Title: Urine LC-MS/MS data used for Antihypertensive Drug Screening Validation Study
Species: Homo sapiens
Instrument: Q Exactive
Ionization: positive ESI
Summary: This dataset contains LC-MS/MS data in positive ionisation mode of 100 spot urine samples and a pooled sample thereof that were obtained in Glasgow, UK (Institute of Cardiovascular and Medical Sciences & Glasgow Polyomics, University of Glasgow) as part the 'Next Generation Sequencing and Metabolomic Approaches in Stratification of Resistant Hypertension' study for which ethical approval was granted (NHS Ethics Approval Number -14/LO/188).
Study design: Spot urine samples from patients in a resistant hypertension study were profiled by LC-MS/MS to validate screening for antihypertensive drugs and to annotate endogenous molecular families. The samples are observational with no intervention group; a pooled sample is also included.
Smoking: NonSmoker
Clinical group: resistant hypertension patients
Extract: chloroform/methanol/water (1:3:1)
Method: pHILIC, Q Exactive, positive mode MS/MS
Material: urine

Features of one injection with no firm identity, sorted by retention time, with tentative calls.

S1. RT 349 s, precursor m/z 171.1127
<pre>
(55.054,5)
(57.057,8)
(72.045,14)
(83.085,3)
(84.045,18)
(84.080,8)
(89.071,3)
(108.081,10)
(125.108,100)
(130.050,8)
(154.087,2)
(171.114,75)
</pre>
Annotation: Fragments with one fitting formula: 108.081 C7H10N+, 84.080 C5H10N+, 84.045 C4H6NO+, 72.045 C3H6NO+, 55.054 C4H7+. Possible markers: 84.045 (glutamate or glutamine fragment).

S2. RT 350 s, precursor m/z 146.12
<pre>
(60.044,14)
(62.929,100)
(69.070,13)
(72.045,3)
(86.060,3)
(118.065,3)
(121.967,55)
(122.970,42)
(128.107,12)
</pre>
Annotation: Unknown.

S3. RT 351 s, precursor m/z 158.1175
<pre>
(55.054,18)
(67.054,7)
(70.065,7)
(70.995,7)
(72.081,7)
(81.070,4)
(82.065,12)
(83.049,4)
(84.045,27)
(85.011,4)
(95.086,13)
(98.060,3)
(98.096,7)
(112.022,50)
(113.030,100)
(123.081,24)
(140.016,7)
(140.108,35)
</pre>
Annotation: Fragments with one fitting formula: 98.096 C6H12N+, 95.086 C7H11+, 84.045 C4H6NO+, 82.065 C5H8N+, 72.081 C4H10N+, 70.065 C4H8N+, 67.054 C5H7+, 55.054 C4H7+. Possible markers: 84.045 (glutamate or glutamine fragment).

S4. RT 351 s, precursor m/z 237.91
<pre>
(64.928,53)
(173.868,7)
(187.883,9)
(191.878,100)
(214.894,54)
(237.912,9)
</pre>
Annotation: Reads as inorganic or metal-containing ion.

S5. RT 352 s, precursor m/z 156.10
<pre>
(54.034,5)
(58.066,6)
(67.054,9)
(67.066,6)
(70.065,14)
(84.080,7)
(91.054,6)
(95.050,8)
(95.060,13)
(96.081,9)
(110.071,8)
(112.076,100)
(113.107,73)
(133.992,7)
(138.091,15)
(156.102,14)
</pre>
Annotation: Fragments with one fitting formula: 138.091 C8H12NO+, 112.076 C6H10NO+, 110.071 C5H8N3+, 95.060 C5H7N2+, 84.080 C5H10N+, 70.065 C4H8N+, 58.066 C3H8N+.

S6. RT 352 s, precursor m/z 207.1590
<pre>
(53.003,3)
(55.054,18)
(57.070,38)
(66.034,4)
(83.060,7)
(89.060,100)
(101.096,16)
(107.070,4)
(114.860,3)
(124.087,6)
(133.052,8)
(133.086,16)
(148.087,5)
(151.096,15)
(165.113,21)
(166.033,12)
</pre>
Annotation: Fragments with one fitting formula: 165.113 C8H13N4+, 148.087 C8H10N3+, 133.086 C6H13O3+, 124.087 C6H10N3+, 101.096 C6H13O+, 89.060 C4H9O2+, 83.060 C4H7N2+, 57.070 C4H9+. Possible markers: 133.086 (polyethylene glycol unit), 89.060 (polyethylene glycol unit).

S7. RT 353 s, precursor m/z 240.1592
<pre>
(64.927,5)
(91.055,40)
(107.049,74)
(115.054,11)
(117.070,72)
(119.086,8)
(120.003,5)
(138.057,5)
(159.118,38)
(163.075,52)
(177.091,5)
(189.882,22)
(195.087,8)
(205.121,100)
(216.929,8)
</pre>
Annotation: Fragments with one fitting formula: 119.086 C9H11+, 107.049 C7H7O+, 91.055 C7H7+. Possible markers: 91.055 (benzyl or tropylium). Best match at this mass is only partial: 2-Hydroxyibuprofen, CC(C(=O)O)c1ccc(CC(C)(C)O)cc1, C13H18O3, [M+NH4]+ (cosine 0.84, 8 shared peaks).

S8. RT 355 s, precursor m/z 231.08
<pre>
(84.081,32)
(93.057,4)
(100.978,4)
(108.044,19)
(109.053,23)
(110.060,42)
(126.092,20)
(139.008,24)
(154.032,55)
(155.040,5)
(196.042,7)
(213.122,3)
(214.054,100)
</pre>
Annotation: Fragments with one fitting formula: 126.092 C7H12NO+, 110.060 C6H8NO+, 108.044 C6H6NO+, 84.081 C5H10N+. Possible markers: 84.081 (lysine or pipecolate immonium).

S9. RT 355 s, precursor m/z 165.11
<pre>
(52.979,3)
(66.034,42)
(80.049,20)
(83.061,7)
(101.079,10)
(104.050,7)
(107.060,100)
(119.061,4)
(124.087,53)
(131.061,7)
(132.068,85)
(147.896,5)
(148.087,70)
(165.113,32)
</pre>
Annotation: Fragments with one fitting formula: 83.061 C4H7N2+.

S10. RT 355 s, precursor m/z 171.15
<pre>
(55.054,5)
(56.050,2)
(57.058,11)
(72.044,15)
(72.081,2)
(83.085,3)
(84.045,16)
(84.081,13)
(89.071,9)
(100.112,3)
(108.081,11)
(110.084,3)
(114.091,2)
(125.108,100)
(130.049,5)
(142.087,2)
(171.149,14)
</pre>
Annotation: Fragments with one fitting formula: 89.071 C3H9N2O+, 84.081 C5H10N+, 84.045 C4H6NO+, 72.044 C3H6NO+, 55.054 C4H7+. Possible markers: 84.045 (glutamate or glutamine fragment).

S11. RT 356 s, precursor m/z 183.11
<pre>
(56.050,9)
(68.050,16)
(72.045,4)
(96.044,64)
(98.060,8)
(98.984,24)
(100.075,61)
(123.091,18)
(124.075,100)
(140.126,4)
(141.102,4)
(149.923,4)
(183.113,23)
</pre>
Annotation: Fragments with one fitting formula: 100.075 C5H10NO+, 56.050 C3H6N+.

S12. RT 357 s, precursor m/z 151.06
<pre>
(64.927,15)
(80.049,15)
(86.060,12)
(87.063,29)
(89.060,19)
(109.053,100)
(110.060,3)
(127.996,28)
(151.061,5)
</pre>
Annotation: Fragments with one fitting formula: 89.060 C4H9O2+, 86.060 C4H8NO+, 80.049 C5H6N+. Possible markers: 89.060 (polyethylene glycol unit).

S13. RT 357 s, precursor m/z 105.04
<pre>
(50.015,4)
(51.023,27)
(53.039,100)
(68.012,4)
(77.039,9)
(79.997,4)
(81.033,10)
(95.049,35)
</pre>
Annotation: Unknown.

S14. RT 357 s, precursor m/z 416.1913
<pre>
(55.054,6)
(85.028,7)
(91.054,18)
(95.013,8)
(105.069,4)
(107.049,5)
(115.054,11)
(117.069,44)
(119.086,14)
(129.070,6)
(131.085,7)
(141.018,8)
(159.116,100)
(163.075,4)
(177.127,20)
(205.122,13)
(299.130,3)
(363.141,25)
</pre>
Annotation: Fragments with one fitting formula: 141.018 C6H5O4+, 129.070 C10H9+, 119.086 C9H11+, 115.054 C9H7+, 107.049 C7H7O+, 95.013 C5H3O2+, 91.054 C7H7+, 85.028 C4H5O2+, 55.054 C4H7+. Possible markers: 91.054 (benzyl or tropylium).

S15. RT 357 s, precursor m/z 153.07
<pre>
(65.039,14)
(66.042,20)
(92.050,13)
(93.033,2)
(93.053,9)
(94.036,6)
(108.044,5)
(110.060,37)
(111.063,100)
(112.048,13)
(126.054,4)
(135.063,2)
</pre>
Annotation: No confident match or formula.

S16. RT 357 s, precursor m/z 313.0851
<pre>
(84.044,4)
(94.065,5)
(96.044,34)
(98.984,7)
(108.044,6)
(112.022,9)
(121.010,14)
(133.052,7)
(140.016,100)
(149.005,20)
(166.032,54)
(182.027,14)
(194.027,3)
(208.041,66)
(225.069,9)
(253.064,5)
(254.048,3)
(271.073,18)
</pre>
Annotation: Fragments with one fitting formula: 108.044 C6H6NO+, 96.044 C5H6NO+.

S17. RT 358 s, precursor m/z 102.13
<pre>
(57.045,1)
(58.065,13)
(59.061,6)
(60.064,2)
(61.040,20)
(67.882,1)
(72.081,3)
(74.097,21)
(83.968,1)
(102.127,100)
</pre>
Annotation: Fragments with one fitting formula: 72.081 C4H10N+.

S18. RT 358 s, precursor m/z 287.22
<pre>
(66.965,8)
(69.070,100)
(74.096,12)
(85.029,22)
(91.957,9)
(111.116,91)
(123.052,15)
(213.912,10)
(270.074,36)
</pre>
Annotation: Fragments with one fitting formula: 111.116 C8H15+, 85.029 C4H5O2+, 74.096 C4H12N+, 69.070 C5H9+.

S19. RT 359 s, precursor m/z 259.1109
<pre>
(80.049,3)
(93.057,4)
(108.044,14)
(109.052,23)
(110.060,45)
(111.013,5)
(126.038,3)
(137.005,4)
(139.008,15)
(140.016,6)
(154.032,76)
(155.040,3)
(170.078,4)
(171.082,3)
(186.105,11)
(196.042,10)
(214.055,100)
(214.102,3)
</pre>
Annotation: Fragments with one fitting formula: 110.060 C6H8NO+, 108.044 C6H6NO+.

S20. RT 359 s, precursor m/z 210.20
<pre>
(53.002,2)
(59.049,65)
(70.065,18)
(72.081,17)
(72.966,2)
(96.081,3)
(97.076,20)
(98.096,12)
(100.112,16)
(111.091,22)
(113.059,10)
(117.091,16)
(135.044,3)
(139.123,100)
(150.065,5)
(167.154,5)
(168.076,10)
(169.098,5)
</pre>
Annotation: Unknown.

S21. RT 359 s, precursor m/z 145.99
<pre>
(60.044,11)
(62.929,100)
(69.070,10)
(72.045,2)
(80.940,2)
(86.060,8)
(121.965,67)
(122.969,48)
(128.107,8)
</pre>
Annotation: Reads as inorganic or metal-containing ion.

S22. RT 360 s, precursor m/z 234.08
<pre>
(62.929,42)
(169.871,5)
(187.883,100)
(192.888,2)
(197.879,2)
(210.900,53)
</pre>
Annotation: Reads as inorganic or metal-containing ion.

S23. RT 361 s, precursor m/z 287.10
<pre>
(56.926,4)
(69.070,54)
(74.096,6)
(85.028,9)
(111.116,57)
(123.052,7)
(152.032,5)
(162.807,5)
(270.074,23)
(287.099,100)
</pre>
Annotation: Fragments with one fitting formula: 85.028 C4H5O2+, 69.070 C5H9+.

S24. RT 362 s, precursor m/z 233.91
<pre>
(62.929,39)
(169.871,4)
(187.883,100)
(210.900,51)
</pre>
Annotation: Reads as inorganic or metal-containing ion.

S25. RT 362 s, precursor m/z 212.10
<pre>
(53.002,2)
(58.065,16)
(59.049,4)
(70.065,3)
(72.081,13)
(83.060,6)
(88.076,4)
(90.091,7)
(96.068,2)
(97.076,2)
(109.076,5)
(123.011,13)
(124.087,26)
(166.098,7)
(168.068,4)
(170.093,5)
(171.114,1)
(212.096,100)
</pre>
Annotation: Fragments with one fitting formula: 97.076 C5H9N2+, 90.091 C4H12NO+, 88.076 C4H10NO+, 83.060 C4H7N2+, 72.081 C4H10N+, 70.065 C4H8N+, 59.049 C3H7O+, 58.065 C3H8N+.
